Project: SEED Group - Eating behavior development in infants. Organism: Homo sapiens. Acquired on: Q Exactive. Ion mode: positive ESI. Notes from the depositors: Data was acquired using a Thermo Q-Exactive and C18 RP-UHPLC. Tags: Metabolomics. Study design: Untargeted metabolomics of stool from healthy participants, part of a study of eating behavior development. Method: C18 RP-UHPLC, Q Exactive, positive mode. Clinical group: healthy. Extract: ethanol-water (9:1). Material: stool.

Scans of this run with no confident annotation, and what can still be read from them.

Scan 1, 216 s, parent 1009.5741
67.0545;21 <C5H7+>
79.0544;60 <C6H7+>
81.0336;100 <C5H5O+>
81.0700;34 <C6H9+>
83.0492;45 <C5H7O+>
91.0542;35 <C7H7+>
93.0699;34 <C7H9+>
95.0491;49 <C6H7O+>
97.0647;21 <C6H9O+>
105.0698;40 <C8H9+>
107.0492;30 <C7H7O+>
117.0697;21 <C9H9+>
123.0804;23 <C8H11O+>
131.0855;41 <C10H11+>
Interpretation: Likely OCCOCCOCCOCCOCCOCCOCCOCCOCCOCCOCCOCCOCCOCCOCCOCCOCCOCCOCCOCCOCCOCCO (C44H90O23, [M+Na]+). This ion alone may not settle the call.

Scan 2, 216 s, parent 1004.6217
81.0336;6 <C5H5O+>
87.0441;29 <C4H7O2+>
89.0597;100 <C4H9O2+ (*CCOCCO)>
131.0703;7 <C6H11O3+>
133.0859;52
177.1120;12 <C8H17O4+ (*CCOCCOCCOCCO)>
447.3469;4 <C28H47O4+>
Interpretation: Likely OCCOCCOCCOCCOCCOCCOCCOCCOCCOCCOCCOCCOCCOCCOCCOCCOCCOCCOCCOCCOCCOCCO (C44H90O23, [M+NH4]+). Class: Organooxygen compounds.
Ranked candidates for C44H90O23 [M+NH4]+: 0.74 OCCOCCOCCOCCOCCOCCOCCOCCOCCOCCOCCOCCOCCOCCOCCOCCOCCOCCOCCOCCOCCOCCO; 0.26 something else

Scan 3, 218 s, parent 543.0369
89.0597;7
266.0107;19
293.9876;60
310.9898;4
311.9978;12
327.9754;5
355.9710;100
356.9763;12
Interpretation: Likely inorganic or metal-containing ion.

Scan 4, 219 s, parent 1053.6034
79.0544;60 <C6H7+>
81.0336;100 <C5H5O+>
81.0700;37 <C6H9+>
83.0492;51 <C5H7O+>
91.0543;41 <C7H7+>
93.0698;33 <C7H9+>
95.0491;44 <C6H7O+>
95.0855;25 <C7H11+>
97.0648;22 <C6H9O+>
105.0699;34 <C8H9+>
107.0490;24 <C7H7O+>
117.0699;23 <C9H9+>
131.0855;37 <C10H11+>
133.1011;22
Interpretation: [M+Na]+ of C46H94O24; best candidate, uncertain: OCCOCCOCCOCCOCCOCCOCCOCCOCCOCCOCCOCCOCCOCCOCCOCCOCCOCCOCCOCCOCCOCCOCCO. This ion alone may not settle the call.

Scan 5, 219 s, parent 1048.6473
79.0544;6 <C6H7+>
81.0336;10 <C5H5O+>
83.0492;5 <C5H7O+>
87.0441;29 <C4H7O2+>
89.0597;100 <C4H9O2+>
95.0491;5 <C6H7O+>
131.0704;6 <C6H11O3+>
131.0854;4 <C10H11+>
133.0859;54
177.1121;12 <C8H17O4+>
447.3469;5 <C28H47O4+>
Interpretation: [M+NH4]+ of C46H94O24; best candidate, uncertain: OCCOCCOCCOCCOCCOCCOCCOCCOCCOCCOCCOCCOCCOCCOCCOCCOCCOCCOCCOCCOCCOCCOCCO. A better scan would help confirm this.
Ranked candidates for C46H94O24 [M+NH4]+: 0.61 OCCOCCOCCOCCOCCOCCOCCOCCOCCOCCOCCOCCOCCOCCOCCOCCOCCOCCOCCOCCOCCOCCOCCO; 0.39 something else

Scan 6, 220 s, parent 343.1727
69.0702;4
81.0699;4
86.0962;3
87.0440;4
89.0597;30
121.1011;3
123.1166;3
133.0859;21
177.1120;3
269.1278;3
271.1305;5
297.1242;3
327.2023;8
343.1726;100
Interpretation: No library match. No formula scored well. Small ions: 123.1166 C9H15+, 89.0597 C4H9O2+, 87.0440 C4H7O2+, 86.0962 C5H12N+, 81.0699 C6H9+, 69.0702 C5H9+.

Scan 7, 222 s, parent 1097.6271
67.0546;24 <C5H7+>
79.0544;59 <C6H7+>
81.0336;100 <C5H5O+>
81.0700;34 <C6H9+>
83.0492;44 <C5H7O+>
91.0542;37 <C7H7+>
93.0699;31 <C7H9+>
95.0491;43 <C6H7O+>
95.0855;24 <C7H11+>
105.0699;37 <C8H9+>
107.0490;21 <C7H7O+>
119.0855;23 <C9H11+>
123.0805;22 <C8H11O+>
131.0855;47 <C10H11+>
Interpretation: [M+Na]+ of C48H98O25; best candidate, uncertain: OCCOCCOCCOCCOCCOCCOCCOCCOCCOCCOCCOCCOCCOCCOCCOCCOCCOCCOCCOCCOCCOCCOCCOCCO. This ion alone may not settle the call.

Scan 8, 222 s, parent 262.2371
70.0654;5 <C4H8N+ loss of C10H24O3>
88.0757;14 <C4H10NO+ loss of C10H22O2>
102.0913;9 <C5H12NO+ loss of C9H20O2>
200.2007;60 <C12H26NO+ (*CCN(CCO)CCCCCCCC)>
201.2041;3
244.2267;4 <C14H30NO2+ loss of H2O>
262.2373;100 <C14H32NO3+ precursor>
Interpretation: Likely 2-[2-(2-hydroxyethoxy)ethyl-octylamino]ethanol, CCCCCCCCN(CCO)CCOCCO (C14H31NO3, [M+H]+). Class: Organonitrogen compounds.
Ranked candidates for C14H31NO3 [M+H]+: 0.70 2-[2-(2-hydroxyethoxy)ethyl-octylamino]ethanol, CCCCCCCCN(CCO)CCOCCO; 0.30 something else

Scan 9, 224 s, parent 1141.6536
67.0545;23 <C5H7+>
79.0544;50 <C6H7+>
81.0336;100 <C5H5O+>
81.0700;30 <C6H9+>
83.0492;40 <C5H7O+>
91.0541;36 <C7H7+>
93.0698;35 <C7H9+>
95.0491;46 <C6H7O+>
95.0856;20 <C7H11+>
97.0647;25 <C6H9O+>
105.0699;29 <C8H9+>
107.0491;26 <C7H7O+>
123.0802;19 <C8H11O+>
131.0855;43 <C10H11+>
Interpretation: [M+Na]+ of C50H102O26; best candidate, uncertain: OCCOCCOCCOCCOCCOCCOCCOCCOCCOCCOCCOCCOCCOCCOCCOCCOCCOCCOCCOCCOCCOCCOCCOCCOCCO. This ion alone may not settle the call.

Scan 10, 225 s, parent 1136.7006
79.0544;44 <C6H7+>
81.0336;86 <C5H5O+>
81.0700;25 <C6H9+>
83.0492;38 <C5H7O+>
87.0441;30 <C4H7O2+>
89.0597;100 <C4H9O2+>
91.0543;27 <C7H7+>
93.0698;28 <C7H9+>
95.0491;35 <C6H7O+>
95.0855;24 <C7H11+>
97.0647;21 <C6H9O+>
105.0698;35 <C8H9+>
131.0856;32 <C10H11+>
133.0859;52
Interpretation: [M+NH4]+ of C50H102O26; best candidate, uncertain: OCCOCCOCCOCCOCCOCCOCCOCCOCCOCCOCCOCCOCCOCCOCCOCCOCCOCCOCCOCCOCCOCCOCCOCCOCCO. A better scan would help confirm this.
Ranked candidates for C50H102O26 [M+NH4]+: 0.61 OCCOCCOCCOCCOCCOCCOCCOCCOCCOCCOCCOCCOCCOCCOCCOCCOCCOCCOCCOCCOCCOCCOCCOCCOCCO; 0.39 something else

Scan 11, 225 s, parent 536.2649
87.0441;5 <C4H7O2+>
89.0597;16
133.0859;8
148.0038;100
411.2507;21 <C24H36NaO4+ loss of C2H7NO3S>
500.2443;10
518.2544;16 <C26H41NNaO6S+ loss of H2O>
536.2635;11 <C26H43NNaO7S+ precursor>
Interpretation: [M+Na]+ of C26H43NO7S; probably CC(CCC(=O)NCCS(=O)(=O)O)C1CCC2C3C(O)CC4CC(=O)CCC4(C)C3CC(O)C12C or a near isomer. Class: Steroids and steroid derivatives.
Ranked candidates for C26H43NO7S [M+Na]+: 0.28 CC(CCC(=O)NCCS(=O)(=O)O)C1CCC2C3C(O)CC4CC(=O)CCC4(C)C3CC(O)C12C; 0.72 something else

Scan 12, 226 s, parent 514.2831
89.0597;26
126.0219;80 <C2H8NO3S+>
199.1479;20 <C15H19+>
208.0637;20 <C7H14NO4S+>
227.1431;29 <C16H19O+>
235.1480;21 <C18H19+>
243.1378;34 <C16H19O2+>
307.2412;48 <C23H31+>
317.2260;31 <C24H29+ loss of C2H15NO7S>
335.2365;100 <C24H31O+ loss of C2H13NO6S>
353.2476;80 <C24H33O2+ loss of C2H11NO5S>
460.2519;32 <C26H38NO4S+ loss of 3 H2O>
478.2619;69 <C26H40NO5S+ loss of 2 H2O>
496.2725;30 <C26H42NO6S+ loss of H2O>
Interpretation: [M+H]+ of C26H43NO7S; best candidate, uncertain: 7-oxo-taurodeoxycholate, CC(CCC(=O)NCCS(=O)(=O)O)C1CCC2C3C(=O)CC4CC(O)CCC4(C)C3CC(O)C12C.
Ranked candidates for C26H43NO7S [M+H]+: 0.67 7-oxo-taurodeoxycholate, CC(CCC(=O)NCCS(=O)(=O)O)C1CCC2C3C(=O)CC4CC(O)CCC4(C)C3CC(O)C12C; 0.33 something else

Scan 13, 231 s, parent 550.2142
71.0495;2 <C4H7O+>
73.0285;2 <C3H5O2+>
73.0650;1 <C4H9O+>
83.0492;1 <C5H7O+>
87.0441;4 <C4H7O2+>
89.0597;13 <C4H9O2+>
95.0859;1 <C7H11+>
101.0596;1 <C5H9O2+>
133.0860;6
177.1131;2
188.0738;1
514.1948;2 <C24H28N5O8+ loss of 2 H2O>
532.2041;4 <C24H30N5O9+ loss of H2O>
550.2146;100 <C24H32N5O10+ precursor>
Interpretation: Ion formula probably C24H32N5O10+.

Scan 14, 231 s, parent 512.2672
73.0287;13 <C3H5O2+>
80.0545;9
87.0441;21 <C4H7O2+>
89.0597;100
93.0699;13 <C7H9+>
119.0855;11 <C9H11+>
126.0219;33 <C2H8NO3S+>
133.0859;49
177.1122;12
209.1325;46 <C16H17+>
315.2104;14 <C24H27+ loss of C2H15NO7S>
333.2209;51 <C24H29O+ loss of C2H13NO6S>
351.2319;17 <C24H31O2+ loss of C2H11NO5S>
476.2465;9 <C26H38NO5S+ loss of 2 H2O>
Interpretation: Likely formula C26H41NO7S ([M+H]+, ion C26H42NO7S+).

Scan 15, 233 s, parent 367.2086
57.0340;3 <C3H5O+>
59.0496;16 <C3H7O+>
89.0598;3 <C4H9O2+>
117.0910;4 <C6H13O2+>
149.0230;3 <C8H5O3+>
174.0733;1
193.0495;11
194.0530;1
196.0855;2
199.1327;2 <C11H19O3+ loss of C7H13NaO3>
218.0990;1
233.0683;2
277.0960;1
367.2094;100 <C18H32NaO6+ precursor>
Interpretation: Likely formula C18H32O6 ([M+Na]+, ion C18H32NaO6+). A better scan would help confirm this.

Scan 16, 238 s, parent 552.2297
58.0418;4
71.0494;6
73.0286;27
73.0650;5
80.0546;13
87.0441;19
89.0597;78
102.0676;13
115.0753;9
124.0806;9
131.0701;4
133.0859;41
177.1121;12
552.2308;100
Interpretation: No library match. Candidate ion formulas, none certain: C23H38NO14+ (81% of fragment height). If C23H38NO14+: fragment formulas: 177.1121 C8H17O4+, 131.0701 C6H11O3+, 115.0753 C6H11O2+, 89.0597 C4H9O2+, 87.0441 C4H7O2+, 73.0650 C4H9O+, 73.0286 C3H5O2+, 71.0494 C4H7O+.

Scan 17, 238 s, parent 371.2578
81.0701;8 <C6H9+>
89.0597;100
93.0699;8 <C7H9+>
95.0856;10 <C7H11+>
133.0859;54
145.1011;9 <C11H13+>
157.1012;9 <C12H13+>
159.1169;12 <C12H15+>
177.1121;9
197.1328;10 <C15H17+ loss of C9H18O3>
211.1480;10 <C16H19+ loss of C8H16O3>
335.2368;12 <C24H31O+ loss of 2 H2O>
353.2478;49 <C24H33O2+ loss of H2O>
371.2579;18 <C24H35O3+ precursor>
Interpretation: Likely formula C24H38O5 ([M+H-2H2O]+, ion C24H35O3+). Class: Steroids and steroid derivatives.

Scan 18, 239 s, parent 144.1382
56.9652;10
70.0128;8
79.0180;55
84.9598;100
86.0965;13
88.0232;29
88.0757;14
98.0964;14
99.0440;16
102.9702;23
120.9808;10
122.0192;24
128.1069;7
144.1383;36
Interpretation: Likely formula C8H17NO ([M+H]+, ion C8H18NO+). Much of the strong signal is not assigned to this ion.

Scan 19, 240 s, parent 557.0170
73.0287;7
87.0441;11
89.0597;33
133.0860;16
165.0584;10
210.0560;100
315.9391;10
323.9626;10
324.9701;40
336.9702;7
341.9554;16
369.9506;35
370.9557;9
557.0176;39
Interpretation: Likely inorganic or metal-containing ion.

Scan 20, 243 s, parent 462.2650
81.0700;19 <C6H9+>
89.0597;21
126.0219;100 <C2H8NO3S+>
159.1168;19 <C12H15+>
185.1323;15 <C14H17+>
199.1480;27 <C15H19+>
208.0638;24 <C7H14NO4S+>
209.1325;88 <C16H17+>
213.1636;22 <C16H21+>
227.1433;35 <C16H19O+>
227.1788;18 <C17H23+>
319.2418;41 <C24H31+ loss of C2H9NO4S>
337.2523;70 <C24H33O+ loss of C2H7NO3S>
462.2678;66 <C26H40NO4S+ precursor>
Interpretation: Ion formula probably C26H40NO4S+.

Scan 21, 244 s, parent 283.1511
57.0703;7 <C4H9+>
67.0545;8 <C5H7+>
69.0702;7 <C5H9+>
71.0494;10 <C4H7O+>
81.0700;17 <C6H9+>
85.0649;15 <C5H9O+ loss of C8H15NaO4>
89.0597;100 <C4H9O2+ loss of C9H15NaO3>
95.0856;7 <C7H11+ loss of C6H13NaO5>
123.1168;9 <C9H15+ loss of C4H9NaO5>
133.0859;39
141.1274;23 <C9H17O+ loss of C4H7NaO4>
177.1121;8 <C8H17O4+ loss of C5H7NaO>
223.1311;13 <C11H20NaO3+ loss of C2H4O2>
283.1508;90 <C13H24NaO5+ precursor>
Interpretation: Ion formula probably C13H24NaO5+.

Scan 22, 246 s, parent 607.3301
73.0286;8 <C3H5O2+>
73.0650;6 <C4H9O+>
80.0544;4
81.0334;4 <C5H5O+>
81.0699;4 <C6H9+>
83.0491;5 <C5H7O+>
87.0441;15 <C4H7O2+>
89.0597;71 <C4H9O2+>
102.0677;4
133.0859;33
166.0903;4
177.1122;13 <C8H17O4+>
592.3141;5
607.3301;100 <C29H51O13+ precursor>
Interpretation: Ion formula probably C29H51O13+. A better scan would help confirm this.
Ranked candidates for C29H50O13 [M+H]+: 0.15 O=Cc1ccc(OCCOCCOCCOCCOCCOCCOCCOCCOCCOCCOCCO)cc1; 0.85 something else

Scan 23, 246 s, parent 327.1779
85.0650;9 <C5H9O+>
89.0598;100 <C4H9O2+>
93.0698;5 <C7H9+>
95.0856;5 <C7H11+>
109.1012;7 <C8H13+>
111.0804;6 <C7H11O+>
121.0624;12 <C6H10NaO+>
123.0416;6 <C5H8NaO2+>
125.0573;9 <C5H10NaO2+>
133.0860;53
137.0575;9 <C6H10NaO2+ loss of C9H18O4>
177.1124;9 <C8H17O4+ loss of C7H11NaO2>
267.1563;19 <C13H24NaO4+ loss of C2H4O2>
327.1776;82 <C15H28NaO6+ precursor>
Interpretation: Likely formula C15H28O6 ([M+Na]+, ion C15H28NaO6+).

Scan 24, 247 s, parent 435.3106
73.0287;52 <C3H5O2+>
81.0700;22 <C6H9+>
87.0441;20 <C4H7O2+>
89.0598;100
95.0856;28 <C7H11+>
109.1014;16 <C8H13+>
121.1011;16
130.0650;23
133.0860;49
161.1325;17 <C12H17+>
164.0706;17
381.2788;24 <C26H37O2+ loss of 3 H2O>
389.1317;17
399.2890;34 <C26H39O3+ loss of 2 H2O>
Interpretation: Ion formula probably C26H43O5+.

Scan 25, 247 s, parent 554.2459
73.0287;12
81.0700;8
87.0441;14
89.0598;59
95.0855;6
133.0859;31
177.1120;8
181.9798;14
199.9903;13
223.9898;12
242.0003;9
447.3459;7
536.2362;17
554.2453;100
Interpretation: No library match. No formula scored well. Losses from the precursor: H2O to 536.2362. Small ions: 95.0855 C7H11+, 89.0598 C4H9O2+, 87.0441 C4H7O2+, 81.0700 C6H9+, 73.0287 C3H5O2+.

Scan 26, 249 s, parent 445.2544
59.0496;3 <C3H7O+>
73.0287;4 <C3H5O2+>
73.0650;2 <C4H9O+>
81.0701;1 <C6H9+>
87.0442;2 <C4H7O2+>
89.0597;10
102.0674;2
115.0753;2 <C6H11O2+>
117.0910;2 <C6H13O2+>
133.0859;5
172.9425;4
190.9534;3
195.9586;3
445.2558;100 <C24H38NaO6+ precursor>
Interpretation: Ion formula probably C24H38NaO6+. This ion alone may not settle the call.

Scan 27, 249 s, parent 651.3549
79.0544;35 <C6H7+>
81.0336;50 <C5H5O+>
81.0700;24 <C6H9+>
83.0492;34 <C5H7O+>
87.0441;25 <C4H7O2+>
89.0597;100 <C4H9O2+>
91.0542;22 <C7H7+>
93.0699;24 <C7H9+>
95.0491;23 <C6H7O+>
105.0697;18 <C8H9+>
131.0855;19 <C10H11+>
133.0859;48
177.1125;18 <C8H17O4+>
651.3572;37 <C29H56NaO14+ precursor>
Interpretation: Likely formula C29H56O14 ([M+Na]+, ion C29H56NaO14+). This ion alone may not settle the call.

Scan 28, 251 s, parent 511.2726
73.0287;28 <C3H5O2+>
80.0546;13
81.0700;11 <C6H9+>
87.0442;20 <C4H7O2+>
89.0597;100
102.0676;14
133.0858;51
133.1012;19
157.1013;18 <C12H13+>
159.1168;11 <C12H15+>
177.1122;23
253.1948;19 <C19H25+>
351.1623;15 <C19H27O4S+ loss of C8H16O3>
395.2946;23
Interpretation: Ion formula probably C27H43O7S+. This ion alone may not settle the call.

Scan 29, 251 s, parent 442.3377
57.0339;6 <C3H5O+>
59.0496;100 <C3H7O+>
117.0909;35 <C6H13O2+>
175.1328;12 <C9H19O3+>
353.2475;8
371.2581;6
Interpretation: Likely PPG (7), CC(O)COC(C)COC(C)COC(C)COC(C)COC(C)COC(C)CO (C21H44O8, [M+NH4]+). Class: Organooxygen compounds.
Ranked candidates for C21H44O8 [M+NH4]+: 0.86 PPG (7), CC(O)COC(C)COC(C)COC(C)COC(C)COC(C)COC(C)CO; 0.03 CC(O)COCC(C)OCC(C)OCC(C)OCC(C)OCC(C)OCC(C)O; 0.11 something else
